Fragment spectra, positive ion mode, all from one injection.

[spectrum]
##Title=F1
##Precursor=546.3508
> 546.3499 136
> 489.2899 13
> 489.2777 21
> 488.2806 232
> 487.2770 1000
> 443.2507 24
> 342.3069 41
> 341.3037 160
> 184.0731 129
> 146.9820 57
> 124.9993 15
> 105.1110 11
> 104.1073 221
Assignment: The ion is C26H54NNaO7P+. This ion alone may not settle the call. Retention time: 13.7 min. Energy setting: 15.

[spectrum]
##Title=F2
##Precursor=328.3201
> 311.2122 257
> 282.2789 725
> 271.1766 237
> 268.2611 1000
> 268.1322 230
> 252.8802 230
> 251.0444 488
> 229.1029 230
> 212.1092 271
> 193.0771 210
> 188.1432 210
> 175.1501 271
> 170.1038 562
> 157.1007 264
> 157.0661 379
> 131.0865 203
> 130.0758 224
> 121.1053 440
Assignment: Best ion formula, uncertain: C20H42NO2+. Some main peaks are unassigned, so the spectrum may be mixed. Retention time: 14.2 min. Energy setting: 15.

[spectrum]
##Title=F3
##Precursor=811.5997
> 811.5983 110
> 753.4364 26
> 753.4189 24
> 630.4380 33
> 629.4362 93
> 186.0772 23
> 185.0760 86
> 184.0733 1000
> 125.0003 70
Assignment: Probably PC 38:4, C46H84NO8P, as [M+H]+. What was isolated is the M+1 isotope of that ion. (p = 0.85). Retention time: 14.0 min. Energy setting: 15.

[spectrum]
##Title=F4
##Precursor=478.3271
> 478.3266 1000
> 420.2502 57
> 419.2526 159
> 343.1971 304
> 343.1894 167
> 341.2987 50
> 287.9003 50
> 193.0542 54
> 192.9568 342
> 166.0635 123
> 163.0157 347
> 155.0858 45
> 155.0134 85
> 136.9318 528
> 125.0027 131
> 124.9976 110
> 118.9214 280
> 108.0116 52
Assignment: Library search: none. No confident formula. Fragments with one fitting formula: 155.0858 C12H11+. Retention time: 15.7 min. Energy setting: 15.

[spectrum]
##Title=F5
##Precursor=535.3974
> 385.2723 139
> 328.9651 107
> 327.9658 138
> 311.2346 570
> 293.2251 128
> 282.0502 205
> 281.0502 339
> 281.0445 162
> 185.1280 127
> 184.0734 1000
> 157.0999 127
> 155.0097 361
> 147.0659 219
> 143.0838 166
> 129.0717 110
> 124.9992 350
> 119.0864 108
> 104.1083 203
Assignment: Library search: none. No confident formula. Fragments with one fitting formula: 119.0864 C9H11+. Retention time: 14.7 min. Energy setting: 15.

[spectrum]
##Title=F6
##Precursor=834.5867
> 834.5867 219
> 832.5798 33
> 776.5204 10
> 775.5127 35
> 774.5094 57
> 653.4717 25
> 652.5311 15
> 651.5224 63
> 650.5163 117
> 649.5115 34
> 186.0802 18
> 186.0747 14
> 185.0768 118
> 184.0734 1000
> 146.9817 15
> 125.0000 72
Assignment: Lipid PC 40:7 (C48H82NO8P, [M+H]+); chains and positions are not fixed. What was isolated is the M+2 isotope of that ion. (p = 0.90). Retention time: 14.3 min. Energy setting: 15.

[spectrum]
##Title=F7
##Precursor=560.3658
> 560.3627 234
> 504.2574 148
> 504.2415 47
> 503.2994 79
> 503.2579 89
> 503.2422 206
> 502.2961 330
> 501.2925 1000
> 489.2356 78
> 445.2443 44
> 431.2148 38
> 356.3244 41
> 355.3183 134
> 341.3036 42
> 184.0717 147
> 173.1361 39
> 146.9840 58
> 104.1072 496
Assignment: Best ion formula, uncertain: C27H56NNaO7P+. This ion alone may not settle the call. Retention time: 13.9 min. Energy setting: 15.

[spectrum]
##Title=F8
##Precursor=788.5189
> 788.5120 54
> 731.4567 31
> 650.5128 28
> 649.5095 165
> 648.5035 460
> 647.5001 1000
> 609.4902 16
> 607.4683 41 = C33H68O7P+
> 605.4520 18
> 385.2751 19
> 337.2747 23
> 306.2763 18
> 185.0763 50
> 184.0733 633 = C5H15NO4P+
> 131.0857 25
> 125.0008 56 = C2H6O4P+
> 124.9976 20
> 119.0870 17
Assignment: The ion is C45H75NO8P+. (p = 1.00). Retention time: 14.2 min. Energy setting: 15.

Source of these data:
Instrument: Waters SYNAPT G2-S
